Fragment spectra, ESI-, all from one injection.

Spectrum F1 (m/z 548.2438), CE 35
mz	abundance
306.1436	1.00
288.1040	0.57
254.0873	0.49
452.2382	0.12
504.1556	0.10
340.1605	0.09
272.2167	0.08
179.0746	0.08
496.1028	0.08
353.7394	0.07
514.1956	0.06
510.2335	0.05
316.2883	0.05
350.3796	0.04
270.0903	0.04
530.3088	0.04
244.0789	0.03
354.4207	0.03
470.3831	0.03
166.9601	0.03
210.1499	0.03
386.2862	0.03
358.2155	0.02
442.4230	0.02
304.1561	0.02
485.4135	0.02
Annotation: Formula candidates: C27H38N3O7S- (63% of fragment height). RT = 70.3 min

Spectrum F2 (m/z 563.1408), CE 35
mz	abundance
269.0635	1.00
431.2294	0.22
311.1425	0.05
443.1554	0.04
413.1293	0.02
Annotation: Ion formula C26H27O14-; adduct and structure open. A better scan would help confirm this. RT = 70.9 min

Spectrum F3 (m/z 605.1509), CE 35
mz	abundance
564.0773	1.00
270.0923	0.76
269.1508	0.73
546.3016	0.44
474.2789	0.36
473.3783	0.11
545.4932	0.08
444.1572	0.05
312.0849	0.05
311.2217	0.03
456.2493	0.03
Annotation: Ion formula C28H29O15-; adduct and structure open. A better scan would help confirm this. Some main peaks are unassigned, so the spectrum may be mixed. RT = 71.0 min

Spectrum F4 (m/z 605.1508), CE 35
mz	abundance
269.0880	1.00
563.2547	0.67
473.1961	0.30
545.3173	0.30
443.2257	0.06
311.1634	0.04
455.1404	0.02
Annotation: Best ion formula, uncertain: C28H29O15-. A better scan would help confirm this. Some main peaks are unassigned, so the spectrum may be mixed. RT = 70.3 min

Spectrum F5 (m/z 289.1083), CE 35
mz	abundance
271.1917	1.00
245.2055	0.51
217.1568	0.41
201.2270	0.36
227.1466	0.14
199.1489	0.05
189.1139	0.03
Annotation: Ion formula C16H17O5-; adduct and structure open. A better scan would help confirm this. Some main peaks are unassigned, so the spectrum may be mixed. RT = 70.9 min

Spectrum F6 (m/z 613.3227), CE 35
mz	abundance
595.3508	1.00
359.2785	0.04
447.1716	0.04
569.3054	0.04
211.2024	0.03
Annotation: Best ion formula, uncertain: C31H49O12-. A better scan would help confirm this. Some main peaks are unassigned, so the spectrum may be mixed. RT = 70.5 min

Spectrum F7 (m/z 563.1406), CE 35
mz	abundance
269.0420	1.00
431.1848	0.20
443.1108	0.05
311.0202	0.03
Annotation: Ion formula C26H27O14-; adduct and structure open. A better scan would help confirm this. RT = 70.9 min

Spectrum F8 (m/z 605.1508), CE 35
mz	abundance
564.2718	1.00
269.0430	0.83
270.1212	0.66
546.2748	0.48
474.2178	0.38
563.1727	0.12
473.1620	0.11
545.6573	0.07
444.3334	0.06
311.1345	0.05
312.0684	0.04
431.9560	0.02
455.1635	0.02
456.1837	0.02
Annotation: Ion formula C28H29O15-; adduct and structure open. A better scan would help confirm this. Some main peaks are unassigned, so the spectrum may be mixed. RT = 71.1 min

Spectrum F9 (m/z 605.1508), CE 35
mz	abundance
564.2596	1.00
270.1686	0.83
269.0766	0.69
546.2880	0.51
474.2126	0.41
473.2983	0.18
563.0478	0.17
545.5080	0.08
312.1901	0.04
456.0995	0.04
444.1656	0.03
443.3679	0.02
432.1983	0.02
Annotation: Best ion formula, uncertain: C28H29O15-. A better scan would help confirm this. Some main peaks are unassigned, so the spectrum may be mixed. RT = 70.5 min

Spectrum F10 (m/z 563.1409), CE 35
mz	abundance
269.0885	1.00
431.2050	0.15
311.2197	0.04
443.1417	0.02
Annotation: Best ion formula, uncertain: C26H27O14-. RT = 70.4 min.
Chance of each structure for C25H26O12 [M+HCOO]-: 0.30 6'-Malonyl-3-Glu Medicarpin (NMR), COc1ccc2c(c1)OC1c3ccc(OC4OC(COC(=O)CC(=O)O)C(O)C(O)C4O)cc3OCC21; 0.70 other
Peak formulas, by exact mass: m/z 269.0885 C9H17O9-

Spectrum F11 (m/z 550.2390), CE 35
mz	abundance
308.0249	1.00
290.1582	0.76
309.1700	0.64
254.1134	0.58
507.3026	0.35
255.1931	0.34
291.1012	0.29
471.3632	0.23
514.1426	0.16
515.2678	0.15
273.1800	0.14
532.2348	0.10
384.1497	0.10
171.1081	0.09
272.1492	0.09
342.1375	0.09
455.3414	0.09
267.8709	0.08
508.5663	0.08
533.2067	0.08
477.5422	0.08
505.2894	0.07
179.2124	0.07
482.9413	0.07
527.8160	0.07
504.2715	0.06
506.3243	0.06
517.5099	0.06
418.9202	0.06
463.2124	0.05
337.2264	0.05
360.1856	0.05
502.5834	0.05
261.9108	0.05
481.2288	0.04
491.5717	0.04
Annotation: No confident match or formula. RT = 70.5 min

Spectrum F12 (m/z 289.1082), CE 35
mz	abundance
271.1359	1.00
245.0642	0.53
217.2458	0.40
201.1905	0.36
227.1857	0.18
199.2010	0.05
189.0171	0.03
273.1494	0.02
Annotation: Ion formula C16H17O5-; adduct and structure open. A better scan would help confirm this. Some main peaks are unassigned, so the spectrum may be mixed. RT = 71.0 min

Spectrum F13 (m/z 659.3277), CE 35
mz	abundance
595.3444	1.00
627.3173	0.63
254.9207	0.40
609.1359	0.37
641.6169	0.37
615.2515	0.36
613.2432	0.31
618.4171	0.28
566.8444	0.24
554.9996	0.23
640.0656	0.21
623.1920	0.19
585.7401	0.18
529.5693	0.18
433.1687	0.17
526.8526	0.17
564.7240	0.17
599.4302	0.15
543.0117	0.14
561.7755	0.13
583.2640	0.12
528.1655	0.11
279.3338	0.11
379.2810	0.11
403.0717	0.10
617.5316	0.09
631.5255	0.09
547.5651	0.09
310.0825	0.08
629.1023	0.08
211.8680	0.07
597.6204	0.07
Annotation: Best ion formula, uncertain: C32H51O14-. Some main peaks are unassigned, so the spectrum may be mixed. RT = 70.3 min

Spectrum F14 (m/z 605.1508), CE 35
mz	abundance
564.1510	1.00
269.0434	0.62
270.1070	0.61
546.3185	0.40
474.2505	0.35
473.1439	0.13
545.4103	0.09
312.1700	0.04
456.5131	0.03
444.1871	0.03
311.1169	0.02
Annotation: Ion formula C28H29O15-; adduct and structure open. A better scan would help confirm this. RT = 71.0 min

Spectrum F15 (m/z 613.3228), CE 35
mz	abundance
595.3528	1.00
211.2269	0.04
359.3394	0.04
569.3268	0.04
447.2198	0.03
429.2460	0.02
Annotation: Best ion formula, uncertain: C31H49O12-. A better scan would help confirm this. Some main peaks are unassigned, so the spectrum may be mixed. RT = 70.4 min

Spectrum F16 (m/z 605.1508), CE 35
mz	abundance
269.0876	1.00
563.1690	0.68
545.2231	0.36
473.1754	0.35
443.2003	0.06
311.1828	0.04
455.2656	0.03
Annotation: Best ion formula, uncertain: C28H29O15-. A better scan would help confirm this. Some main peaks are unassigned, so the spectrum may be mixed. RT = 70.4 min

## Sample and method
Listed for the study as a whole: Petroselinum crispum, blank sample
MS platform: LTQ-FT (Thermo Fisher Scientific)
Run details: tissue: shoot; organism: Petroselinum crispum; treatment: greenhouse grown, 34S labeled; cultivar: Paramount
Title: LC-MS analysis of parsley
